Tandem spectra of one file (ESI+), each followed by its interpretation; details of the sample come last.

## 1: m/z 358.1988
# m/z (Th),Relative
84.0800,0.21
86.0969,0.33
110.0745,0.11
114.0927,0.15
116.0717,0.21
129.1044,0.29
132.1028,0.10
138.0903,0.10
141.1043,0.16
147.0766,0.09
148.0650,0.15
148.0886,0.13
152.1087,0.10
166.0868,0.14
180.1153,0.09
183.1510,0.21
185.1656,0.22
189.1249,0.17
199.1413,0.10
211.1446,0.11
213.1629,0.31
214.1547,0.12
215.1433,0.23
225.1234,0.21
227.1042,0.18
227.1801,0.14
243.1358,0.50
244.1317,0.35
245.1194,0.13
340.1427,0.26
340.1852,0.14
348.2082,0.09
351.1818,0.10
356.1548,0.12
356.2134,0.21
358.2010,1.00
C16H28N3O6+; most likely C16H27N3O6 as [M+H]+. No structure assigned. Likely class: Carboxylic acids and derivatives. This scan alone may not settle the call. Confidence 0.92. Eluted at 1.8 min.
Candidates for C16H27N3O6 [M+H]+, with the chance of each: NCCCCCC(=O)NC(CCC(=O)O)C(=O)N1CCCC1C(=O)O (in silico) (0.15); not listed (0.85)
Peaks: 358.2010: C16H28N3O6+ precursor; 340.1852: C16H26N3O5+ loss of H2O; 245.1194: C15H17O3+; 243.1358: C11H19N2O4+; 227.1042: C10H15N2O4+; 225.1234: C11H17N2O3+; 215.1433: C15H19O+; 214.1547: C10H20N3O2+; 213.1629: C11H21N2O2+; 211.1446: C11H19N2O2+; 189.1249: C8H17N2O3+; 185.1656: C10H21N2O+; 183.1510: C10H19N2O+; 180.1153: C9H14N3O+; 166.0868: C9H12NO2+; 152.1087: C9H14NO+; 148.0886: C8H10N3+; 147.0766: C5H11N2O3+; 141.1043: C7H13N2O+; 138.0903: C8H12NO+; 132.1028: C6H14NO2+; 129.1044: C6H13N2O+; 116.0717: C5H10NO2+; 114.0927: C6H12NO+; 86.0969: C5H12N+; 84.0800: C5H10N+

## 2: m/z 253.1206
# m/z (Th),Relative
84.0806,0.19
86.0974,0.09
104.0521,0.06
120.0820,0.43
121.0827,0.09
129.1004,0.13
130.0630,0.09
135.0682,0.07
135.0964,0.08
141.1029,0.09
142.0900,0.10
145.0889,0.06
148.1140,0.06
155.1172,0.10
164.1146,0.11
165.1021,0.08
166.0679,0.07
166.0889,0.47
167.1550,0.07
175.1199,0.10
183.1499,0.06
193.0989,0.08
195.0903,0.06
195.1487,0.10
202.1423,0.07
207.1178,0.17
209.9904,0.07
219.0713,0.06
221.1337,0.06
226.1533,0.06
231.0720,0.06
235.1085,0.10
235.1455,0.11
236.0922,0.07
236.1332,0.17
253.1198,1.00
Tentatively Ser-phe, NC(CO)C(=O)NC(Cc1ccccc1)C(=O)O or a related isomer (C12H16N2O4, [M+H]+). Confidence 0.58. Eluted at 1.8 min.
Candidates for C12H16N2O4 [M+H]+, with the chance of each: Ser-phe, NC(CO)C(=O)NC(Cc1ccccc1)C(=O)O (0.19); not listed (0.81)
Peaks: 253.1198: C12H17N2O4+ precursor; 236.0922: C12H14NO4+ loss of NH3; 235.1085: C12H15N2O3+ loss of H2O; 193.0989: C10H13N2O2+ loss of C2H4O2; 166.0889: C9H12NO2+ loss of C3H5NO2; 165.1021: C9H13N2O+ loss of C3H4O3; 155.1172: C8H15N2O+ loss of C4H2O3; 148.1140: C10H14N+; 141.1029: C7H13N2O+; 120.0820: C8H10N+; 86.0974: C5H12N+; 84.0806: C5H10N+

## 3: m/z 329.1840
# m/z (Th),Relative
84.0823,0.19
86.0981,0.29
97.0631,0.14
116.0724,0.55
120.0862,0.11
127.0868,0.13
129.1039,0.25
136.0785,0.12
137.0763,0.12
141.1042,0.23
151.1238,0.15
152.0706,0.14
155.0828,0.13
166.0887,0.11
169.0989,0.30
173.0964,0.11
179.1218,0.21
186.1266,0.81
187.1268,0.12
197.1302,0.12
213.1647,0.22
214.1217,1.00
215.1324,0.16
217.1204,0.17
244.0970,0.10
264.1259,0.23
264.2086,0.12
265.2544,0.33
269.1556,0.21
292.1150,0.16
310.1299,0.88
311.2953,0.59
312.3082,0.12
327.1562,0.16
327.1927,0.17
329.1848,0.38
C14H25N4O5+; most likely C14H24N4O5 as [M+H]+. No structure assigned. This scan alone may not settle the call. Confidence 0.72. Eluted at 1.8 min.
Candidates for C14H24N4O5 [M+H]+, with the chance of each: Asn-Val-Pro, CC(C)C(NC(=O)C(N)CC(N)=O)C(=O)N1CCCC1C(=O)O (0.14); not listed (0.86)
Peaks: 329.1848: C14H25N4O5+ precursor; 217.1204: C9H17N2O4+; 215.1324: C12H15N4+; 197.1302: C10H17N2O2+; 173.0964: C12H13O+; 169.0989: C8H13N2O2+; 166.0887: C9H12NO2+; 155.0828: C7H11N2O2+; 152.0706: C8H10NO2+; 151.1238: C9H15N2+; 141.1042: C7H13N2O+; 129.1039: C6H13N2O+; 127.0868: C6H11N2O+; 116.0724: C5H10NO2+; 86.0981: C5H12N+; 84.0823: C5H10N+

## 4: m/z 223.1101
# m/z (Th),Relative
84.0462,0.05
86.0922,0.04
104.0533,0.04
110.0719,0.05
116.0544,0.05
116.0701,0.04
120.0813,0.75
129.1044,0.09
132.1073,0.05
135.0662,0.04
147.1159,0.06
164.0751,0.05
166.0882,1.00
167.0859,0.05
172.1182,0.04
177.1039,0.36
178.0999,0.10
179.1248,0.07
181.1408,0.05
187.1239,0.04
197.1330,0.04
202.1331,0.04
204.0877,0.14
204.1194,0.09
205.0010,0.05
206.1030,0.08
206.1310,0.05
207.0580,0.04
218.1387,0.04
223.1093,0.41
Tentatively Glycyl-phenylalanine, NCC(=O)NC(Cc1ccccc1)C(=O)O or a related isomer (C11H14N2O3, [M+H]+). Likely class: Carboxylic acids and derivatives. Confidence 0.55. Eluted at 1.8 min.
Candidates for C11H14N2O3 [M+H]+, with the chance of each: Glycyl-phenylalanine, NCC(=O)NC(Cc1ccccc1)C(=O)O (0.55); not listed (0.45)
Peaks: 223.1093: C11H15N2O3+ precursor; 177.1039: C10H13N2O+ loss of CH2O2; 166.0882: C9H12NO2+ loss of C2H3NO; 120.0813: C8H10N+; 116.0701: C5H10NO2+; 84.0462: C4H6NO+

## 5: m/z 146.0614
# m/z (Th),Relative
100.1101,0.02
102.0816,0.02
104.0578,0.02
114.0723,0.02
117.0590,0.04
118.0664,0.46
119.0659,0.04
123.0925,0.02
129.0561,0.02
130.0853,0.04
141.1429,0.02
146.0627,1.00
Composition C9H8NO+; not identified further. This scan alone may not settle the call. Confidence 0.98. Eluted at 1.8 min.
Peaks: 146.0627: C9H8NO+ precursor; 118.0664: C8H8N+ loss of CO

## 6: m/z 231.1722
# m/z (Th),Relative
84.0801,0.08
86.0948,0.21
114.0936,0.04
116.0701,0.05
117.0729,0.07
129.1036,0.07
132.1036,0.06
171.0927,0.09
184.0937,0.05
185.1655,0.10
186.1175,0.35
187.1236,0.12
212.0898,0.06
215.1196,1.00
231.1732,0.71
Tentative composition C11H23N2O3+. This scan alone may not settle the call. Some main peaks are unassigned, so the spectrum may be mixed. Eluted at 1.9 min.

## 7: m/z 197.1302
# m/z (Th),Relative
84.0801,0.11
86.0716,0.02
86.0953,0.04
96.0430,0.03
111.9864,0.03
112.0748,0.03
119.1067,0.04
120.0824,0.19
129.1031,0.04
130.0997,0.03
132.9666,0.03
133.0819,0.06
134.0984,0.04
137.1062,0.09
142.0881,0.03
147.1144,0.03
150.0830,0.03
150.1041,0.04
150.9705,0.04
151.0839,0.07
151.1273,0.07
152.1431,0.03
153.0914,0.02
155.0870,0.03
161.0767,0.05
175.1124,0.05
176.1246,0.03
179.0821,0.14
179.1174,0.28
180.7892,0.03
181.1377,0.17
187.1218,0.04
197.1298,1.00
Tentative composition C10H17N2O2+. Possibly formed in the source. Eluted at 1.9 min.

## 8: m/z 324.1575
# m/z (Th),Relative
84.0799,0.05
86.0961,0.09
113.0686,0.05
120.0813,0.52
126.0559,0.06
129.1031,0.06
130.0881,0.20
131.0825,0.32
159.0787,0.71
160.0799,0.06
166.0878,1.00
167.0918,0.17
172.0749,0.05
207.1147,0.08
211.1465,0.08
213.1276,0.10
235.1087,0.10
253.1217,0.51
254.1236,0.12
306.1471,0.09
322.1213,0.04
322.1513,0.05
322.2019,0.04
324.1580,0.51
[M+H]+ of C15H21N3O5; probably Ala-Ser-Phe, CC(N)C(=O)NC(CO)C(=O)NC(Cc1ccccc1)C(=O)O or a near isomer. Confidence 0.73. Eluted at 2.0 min.
Candidates for C15H21N3O5 [M+H]+, with the chance of each: Ala-Ser-Phe, CC(N)C(=O)NC(CO)C(=O)NC(Cc1ccccc1)C(=O)O (0.73); not listed (0.27)
Peaks: 324.1580: C15H22N3O5+ precursor; 306.1471: C15H20N3O4+ loss of H2O; 253.1217: C12H17N2O4+ loss of C3H5NO; 235.1087: C12H15N2O3+ loss of C3H7NO2; 211.1465: C11H19N2O2+; 207.1147: C11H15N2O2+; 172.0749: C11H10NO+; 166.0878: C9H12NO2+; 159.0787: C6H11N2O3+; 131.0825: C5H11N2O2+; 130.0881: C6H12NO2+; 129.1031: C6H13N2O+; 126.0559: C6H8NO2+; 120.0813: C8H10N+; 86.0961: C5H12N+; 84.0799: C5H10N+

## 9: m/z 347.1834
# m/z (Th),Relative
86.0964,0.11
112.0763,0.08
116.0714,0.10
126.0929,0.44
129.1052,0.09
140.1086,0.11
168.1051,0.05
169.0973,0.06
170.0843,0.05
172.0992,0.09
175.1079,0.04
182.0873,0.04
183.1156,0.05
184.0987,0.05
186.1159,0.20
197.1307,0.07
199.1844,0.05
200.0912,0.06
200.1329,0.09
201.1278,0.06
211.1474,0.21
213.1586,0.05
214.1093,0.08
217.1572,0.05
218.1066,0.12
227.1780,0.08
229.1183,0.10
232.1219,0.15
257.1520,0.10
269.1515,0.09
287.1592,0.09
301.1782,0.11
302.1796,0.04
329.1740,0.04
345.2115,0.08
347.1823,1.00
Tentative composition C16H23N6O3+. Confidence 0.51. Eluted at 2.0 min.
Peaks: 347.1823: C16H23N6O3+ precursor; 329.1740: C16H21N6O2+ loss of H2O; 301.1782: C15H21N6O+ loss of CH2O2; 269.1515: C14H17N6+ loss of C2H6O3; 257.1520: C13H17N6+ loss of C3H6O3; 232.1219: C11H14N5O+; 214.1093: C11H12N5+; 211.1474: C11H19N2O2+; 197.1307: C10H17N2O2+; 184.0987: C9H14NO3+; 183.1156: C9H15N2O2+; 175.1079: C7H15N2O3+; 172.0992: C8H14NO3+; 169.0973: C8H13N2O2+; 140.1086: C8H14NO+; 126.0929: C7H12NO+; 116.0714: C5H10NO2+; 112.0763: C6H10NO+; 86.0964: C5H12N+

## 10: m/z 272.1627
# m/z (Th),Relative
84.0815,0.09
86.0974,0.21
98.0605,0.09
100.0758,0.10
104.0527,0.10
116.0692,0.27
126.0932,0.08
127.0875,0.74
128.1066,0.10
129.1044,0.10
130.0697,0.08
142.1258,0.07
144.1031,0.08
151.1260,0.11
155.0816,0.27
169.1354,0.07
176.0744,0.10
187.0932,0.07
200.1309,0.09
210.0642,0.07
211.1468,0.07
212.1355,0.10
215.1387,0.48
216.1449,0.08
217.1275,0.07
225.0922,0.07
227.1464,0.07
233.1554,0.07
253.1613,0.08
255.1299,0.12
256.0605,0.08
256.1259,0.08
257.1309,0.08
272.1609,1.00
Tentative composition C12H22N3O4+. Confidence 0.69. Eluted at 2.0 min.
Candidates for C12H21N3O4 [M+H]+, with the chance of each: Pro-Gly-Val, CC(C)C(NC(=O)CNC(=O)C1CCCN1)C(=O)O (0.14); not listed (0.86)
Peaks: 272.1609: C12H22N3O4+ precursor; 215.1387: C10H19N2O3+ loss of C2H3NO; 211.1468: C11H19N2O2+ loss of CH3NO2; 200.1309: C10H18NO3+ loss of C2H4N2O; 169.1354: C9H17N2O+; 155.0816: C7H11N2O2+; 144.1031: C7H14NO2+; 129.1044: C6H13N2O+; 128.1066: C7H14NO+; 127.0875: C6H11N2O+; 126.0932: C7H12NO+; 100.0758: C5H10NO+; 98.0605: C5H8NO+; 86.0974: C5H12N+; 84.0815: C5H10N+

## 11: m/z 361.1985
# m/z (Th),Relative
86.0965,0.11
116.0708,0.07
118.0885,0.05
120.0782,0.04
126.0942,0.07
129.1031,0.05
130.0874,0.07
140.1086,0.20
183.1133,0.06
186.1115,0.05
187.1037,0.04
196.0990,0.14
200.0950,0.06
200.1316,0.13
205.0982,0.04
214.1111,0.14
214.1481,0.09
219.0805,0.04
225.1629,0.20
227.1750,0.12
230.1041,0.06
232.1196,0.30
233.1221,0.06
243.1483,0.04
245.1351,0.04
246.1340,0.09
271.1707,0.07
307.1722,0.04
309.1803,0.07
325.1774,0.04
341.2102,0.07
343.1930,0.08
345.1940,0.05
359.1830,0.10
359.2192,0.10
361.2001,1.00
Tentative composition C16H29N2O7+. This scan alone may not settle the call. Confidence 0.76. Eluted at 2.1 min.
Peaks: 361.2001: C16H29N2O7+ precursor; 325.1774: C16H25N2O5+ loss of 2 H2O; 246.1340: C11H20NO5+; 232.1196: C10H18NO5+; 230.1041: C10H16NO5+; 227.1750: C12H23N2O2+; 225.1629: C12H21N2O2+; 200.0950: C9H14NO4+; 196.0990: C10H14NO3+; 186.1115: C9H16NO3+; 183.1133: C9H15N2O2+; 140.1086: C8H14NO+; 130.0874: C6H12NO2+; 129.1031: C6H13N2O+; 118.0885: C5H12NO2+; 116.0708: C5H10NO2+; 86.0965: C5H12N+

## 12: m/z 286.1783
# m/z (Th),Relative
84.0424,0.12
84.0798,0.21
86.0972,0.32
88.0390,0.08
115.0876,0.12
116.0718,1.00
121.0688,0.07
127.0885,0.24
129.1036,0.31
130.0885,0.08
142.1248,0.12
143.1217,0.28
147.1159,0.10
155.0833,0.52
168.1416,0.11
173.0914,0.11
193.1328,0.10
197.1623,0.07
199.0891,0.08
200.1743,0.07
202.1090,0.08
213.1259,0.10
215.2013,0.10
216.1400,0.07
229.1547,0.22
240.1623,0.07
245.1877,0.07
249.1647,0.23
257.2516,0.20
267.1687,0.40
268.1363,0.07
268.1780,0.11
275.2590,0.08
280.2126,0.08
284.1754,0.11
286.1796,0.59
Tentative composition C13H24N3O4+. Confidence 0.59. Eluted at 2.1 min.
Candidates for C13H23N3O4 [M+H]+, with the chance of each: CC(C)CC(N)C(=O)NCC(=O)N1CCCC1C(=O)O (0.31); Gly-Leu-Pro, CC(C)CC(NC(=O)CN)C(=O)N1CCCC1C(=O)O (0.07); Ile-Gly-Pro, CCC(C)C(N)C(=O)NCC(=O)N1CCCC1C(=O)O (0.05); Gly-Ile-Pro, CCC(C)C(NC(=O)CN)C(=O)N1CCCC1C(=O)O (0.04); not listed (0.53)
Peaks: 286.1796: C13H24N3O4+ precursor; 229.1547: C11H21N2O3+ loss of C2H3NO; 213.1259: C10H17N2O3+ loss of C3H7NO; 202.1090: C9H16NO4+ loss of C4H8N2; 193.1328: C11H17N2O+ loss of C2H7NO3; 173.0914: C7H13N2O3+; 155.0833: C7H11N2O2+; 147.1159: C11H15+; 142.1248: C8H16NO+; 130.0885: C6H12NO2+; 129.1036: C6H13N2O+; 127.0885: C6H11N2O+; 116.0718: C5H10NO2+; 115.0876: C5H11N2O+; 88.0390: C3H6NO2+; 86.0972: C5H12N+; 84.0798: C5H10N+

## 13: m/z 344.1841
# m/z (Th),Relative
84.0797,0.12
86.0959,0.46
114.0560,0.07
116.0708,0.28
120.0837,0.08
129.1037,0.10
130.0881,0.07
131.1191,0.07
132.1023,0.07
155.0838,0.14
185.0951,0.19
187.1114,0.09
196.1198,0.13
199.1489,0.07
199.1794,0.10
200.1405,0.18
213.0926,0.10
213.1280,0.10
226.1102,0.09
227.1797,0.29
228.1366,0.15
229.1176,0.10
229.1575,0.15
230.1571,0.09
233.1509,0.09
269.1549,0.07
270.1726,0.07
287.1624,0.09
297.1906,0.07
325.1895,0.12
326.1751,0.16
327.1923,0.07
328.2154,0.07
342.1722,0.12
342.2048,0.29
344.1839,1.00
Precursor loses H2O to 326.1751, C2H5NO2 to 269.1549. By mass alone: 116.0708 C5H10NO2+, 86.0959 C5H12N+, 84.0797 C5H10N+. Eluted at 2.1 min.

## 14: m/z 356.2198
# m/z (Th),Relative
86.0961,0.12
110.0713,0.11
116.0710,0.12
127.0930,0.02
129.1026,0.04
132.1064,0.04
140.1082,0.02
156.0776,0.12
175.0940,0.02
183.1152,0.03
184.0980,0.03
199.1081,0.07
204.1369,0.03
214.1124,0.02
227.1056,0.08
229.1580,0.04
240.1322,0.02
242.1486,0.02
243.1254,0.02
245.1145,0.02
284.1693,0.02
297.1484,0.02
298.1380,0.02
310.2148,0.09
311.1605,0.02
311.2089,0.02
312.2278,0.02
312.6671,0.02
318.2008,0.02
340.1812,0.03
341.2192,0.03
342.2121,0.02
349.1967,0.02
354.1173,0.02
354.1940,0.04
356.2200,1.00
Tentative composition C17H30N3O5+. This scan alone may not settle the call. Confidence 0.74. Eluted at 2.1 min.
Peaks: 356.2200: C17H30N3O5+ precursor; 318.2008: C14H28N3O5+ loss of C3H2; 312.2278: C16H30N3O3+ loss of CO2; 311.1605: C15H23N2O5+ loss of C2H7N; 310.2148: C16H28N3O3+ loss of CH2O2; 298.1380: C13H20N3O5+ loss of C4H10; 297.1484: C14H21N2O5+ loss of C3H9N; 245.1145: C10H17N2O5+; 243.1254: C12H19O5+; 242.1486: C11H20N3O3+; 199.1081: C9H15N2O3+; 184.0980: C9H14NO3+; 183.1152: C9H15N2O2+; 156.0776: C6H10N3O2+; 140.1082: C8H14NO+; 129.1026: C6H13N2O+; 116.0710: C5H10NO2+; 110.0713: C5H8N3+; 86.0961: C5H12N+

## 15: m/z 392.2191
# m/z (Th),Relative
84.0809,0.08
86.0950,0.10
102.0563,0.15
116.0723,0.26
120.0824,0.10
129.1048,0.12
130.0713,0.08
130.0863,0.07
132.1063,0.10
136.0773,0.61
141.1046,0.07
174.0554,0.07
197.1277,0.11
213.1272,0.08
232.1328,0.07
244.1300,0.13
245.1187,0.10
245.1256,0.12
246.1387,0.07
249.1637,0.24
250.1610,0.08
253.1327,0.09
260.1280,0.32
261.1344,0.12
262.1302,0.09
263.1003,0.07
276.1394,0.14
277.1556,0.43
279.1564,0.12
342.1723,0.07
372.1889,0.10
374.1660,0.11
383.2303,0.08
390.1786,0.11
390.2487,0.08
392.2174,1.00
C20H30N3O5+; most likely C20H29N3O5 as [M+H]+. No structure assigned. Likely class: Carboxylic acids and derivatives. This scan alone may not settle the call. Confidence 0.87. Eluted at 2.1 min.
Peaks: 392.2174: C20H30N3O5+ precursor; 277.1556: C15H21N2O3+; 276.1394: C19H18NO+; 250.1610: C18H20N+; 245.1187: C15H17O3+; 244.1300: C10H18N3O4+; 197.1277: C10H17N2O2+; 174.0554: C10H8NO2+; 141.1046: C7H13N2O+; 136.0773: C8H10NO+; 130.0863: C6H12NO2+; 129.1048: C6H13N2O+; 120.0824: C8H10N+; 116.0723: C5H10NO2+; 102.0563: C4H8NO2+; 86.0950: C5H12N+; 84.0809: C5H10N+

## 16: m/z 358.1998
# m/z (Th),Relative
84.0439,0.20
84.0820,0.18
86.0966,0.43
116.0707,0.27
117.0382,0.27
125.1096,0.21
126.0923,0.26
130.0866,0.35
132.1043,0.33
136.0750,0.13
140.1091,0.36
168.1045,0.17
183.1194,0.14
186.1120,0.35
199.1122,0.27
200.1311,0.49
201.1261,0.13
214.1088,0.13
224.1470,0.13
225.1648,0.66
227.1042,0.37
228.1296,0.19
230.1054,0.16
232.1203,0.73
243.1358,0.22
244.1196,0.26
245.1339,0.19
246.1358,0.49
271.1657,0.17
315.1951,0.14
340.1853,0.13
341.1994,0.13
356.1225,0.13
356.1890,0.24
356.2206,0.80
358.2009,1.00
C16H28N3O6+; most likely C16H27N3O6 as [M+H]+. No structure assigned. This scan alone may not settle the call. Confidence 0.85. Eluted at 2.2 min.
Peaks: 358.2009: C16H28N3O6+ precursor; 340.1853: C16H26N3O5+ loss of H2O; 315.1951: C15H27N2O5+ loss of HNCO; 271.1657: C13H23N2O4+ loss of C3H5NO2; 246.1358: C11H20NO5+; 244.1196: C11H18NO5+; 243.1358: C11H19N2O4+; 232.1203: C10H18NO5+; 230.1054: C10H16NO5+; 227.1042: C10H15N2O4+; 214.1088: C10H16NO4+; 200.1311: C10H18NO3+; 199.1122: C14H15O+; 186.1120: C9H16NO3+; 183.1194: C14H15+; 168.1045: C9H14NO2+; 140.1091: C8H14NO+; 136.0750: C8H10NO+; 132.1043: C6H14NO2+; 130.0866: C6H12NO2+; 126.0923: C7H12NO+; 125.1096: C7H13N2+; 116.0707: C5H10NO2+; 86.0966: C5H12N+; 84.0820: C5H10N+; 84.0439: C4H6NO+

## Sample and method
Source: Mus musculus
MS platform: maXis
Preparation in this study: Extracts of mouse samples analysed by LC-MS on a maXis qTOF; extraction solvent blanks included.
Genotype: Cd8a knockout
Model: MUP-uPA
Project: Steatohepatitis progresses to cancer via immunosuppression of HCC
